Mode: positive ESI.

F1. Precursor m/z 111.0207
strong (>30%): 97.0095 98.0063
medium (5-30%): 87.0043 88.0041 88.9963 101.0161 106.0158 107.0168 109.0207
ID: Ion formula probably C2H8O3P+. This scan alone may not settle the call. Some main peaks are unassigned, so the spectrum may be mixed. Retention 13.8 min.

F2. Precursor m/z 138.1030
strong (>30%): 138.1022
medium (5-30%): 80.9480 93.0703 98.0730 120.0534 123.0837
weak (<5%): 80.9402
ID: Ion formula C7H12N3+; adduct and structure open. This scan alone may not settle the call. Retention 13.9 min.

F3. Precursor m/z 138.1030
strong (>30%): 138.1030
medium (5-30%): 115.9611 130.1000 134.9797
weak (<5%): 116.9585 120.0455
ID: Ion formula probably C7H12N3+. Retention 13.9 min.

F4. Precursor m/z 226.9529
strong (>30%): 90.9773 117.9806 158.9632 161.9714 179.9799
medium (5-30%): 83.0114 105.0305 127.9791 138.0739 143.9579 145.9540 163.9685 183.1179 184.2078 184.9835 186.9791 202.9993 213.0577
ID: Probably not a sample metabolite as such: salt cluster ion, C3H3O6Na4+. This scan alone may not settle the call. Retention 13.9 min.

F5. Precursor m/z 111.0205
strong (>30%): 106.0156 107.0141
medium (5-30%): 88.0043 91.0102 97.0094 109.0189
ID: Ion formula probably C2H8O3P+. This scan alone may not settle the call. Retention 13.9 min.

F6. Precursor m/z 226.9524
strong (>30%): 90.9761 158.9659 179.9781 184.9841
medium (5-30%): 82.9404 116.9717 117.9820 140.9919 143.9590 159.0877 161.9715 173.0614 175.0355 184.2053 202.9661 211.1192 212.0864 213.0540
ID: Likely inorganic or metal-containing ion. This scan alone may not settle the call. Retention 13.9 min.

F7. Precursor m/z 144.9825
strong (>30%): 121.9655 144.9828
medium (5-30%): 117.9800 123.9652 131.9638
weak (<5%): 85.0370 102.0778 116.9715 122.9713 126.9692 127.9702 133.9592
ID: Likely inorganic or metal-containing ion. Retention 13.9 min.

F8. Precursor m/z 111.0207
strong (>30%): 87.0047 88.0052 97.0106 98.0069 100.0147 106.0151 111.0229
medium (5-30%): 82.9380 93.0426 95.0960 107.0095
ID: Ion formula probably C2H8O3P+. This scan alone may not settle the call. Retention 13.9 min.

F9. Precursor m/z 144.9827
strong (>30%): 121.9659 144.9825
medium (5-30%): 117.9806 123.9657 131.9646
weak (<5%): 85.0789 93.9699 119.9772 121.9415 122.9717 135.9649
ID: Likely inorganic or metal-containing ion. Retention 14.0 min.

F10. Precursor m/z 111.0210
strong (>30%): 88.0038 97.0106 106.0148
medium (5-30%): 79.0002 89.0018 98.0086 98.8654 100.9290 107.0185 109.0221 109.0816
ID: Ion formula probably C2H8O3P+. This scan alone may not settle the call. Some main peaks are unassigned, so the spectrum may be mixed. Retention 14.0 min.

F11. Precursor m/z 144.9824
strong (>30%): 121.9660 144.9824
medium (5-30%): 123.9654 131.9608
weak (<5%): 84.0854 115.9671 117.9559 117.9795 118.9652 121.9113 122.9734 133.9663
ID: Likely inorganic or metal-containing ion. Retention 14.0 min.

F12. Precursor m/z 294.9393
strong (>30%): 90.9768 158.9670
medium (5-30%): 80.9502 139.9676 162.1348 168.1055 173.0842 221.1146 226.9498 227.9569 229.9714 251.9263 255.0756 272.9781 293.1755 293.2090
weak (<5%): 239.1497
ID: Probably not a sample metabolite as such: salt cluster ion, C4O4F6Na3+. Retention 14.0 min.

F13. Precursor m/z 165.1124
strong (>30%): 165.1145 [C8H13N4+ (precursor)]
medium (5-30%): 80.9463 83.0603 [C4H7N2+ loss of C4H6N2] 109.0792 124.0863 [C6H10N3+ loss of C2H3N] 125.0859 126.1028 [C6H12N3+ loss of C2HN] 138.1024 [C7H12N3+ loss of HCN] 148.0883 [C8H10N3+ loss of NH3]
weak (<5%): 81.0600 111.0806 145.9577
ID: Ion formula probably C8H13N4+. This scan alone may not settle the call. Retention 14.1 min.

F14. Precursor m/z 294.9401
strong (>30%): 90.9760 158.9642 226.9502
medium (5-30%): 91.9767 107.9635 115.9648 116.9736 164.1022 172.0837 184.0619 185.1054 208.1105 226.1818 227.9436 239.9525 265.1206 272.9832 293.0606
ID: Likely inorganic or metal-containing ion. Retention 14.1 min.

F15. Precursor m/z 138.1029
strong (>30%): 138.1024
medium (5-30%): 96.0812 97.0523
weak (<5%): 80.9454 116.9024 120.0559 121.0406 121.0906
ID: Ion formula C7H12N3+; adduct and structure open. This scan alone may not settle the call. Retention 14.1 min.

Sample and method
Sample origin: Citrus sinensis
Mass spectrometer: maXis 4G
Preparation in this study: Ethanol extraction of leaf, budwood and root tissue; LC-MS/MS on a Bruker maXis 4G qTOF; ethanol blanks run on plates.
Material: Leaf
Genotype: rootstock Swingle
Extract: ethanol
Strain: Hamlin scion
Setting: orchard grove
Disease rating: 3.5
Dataset: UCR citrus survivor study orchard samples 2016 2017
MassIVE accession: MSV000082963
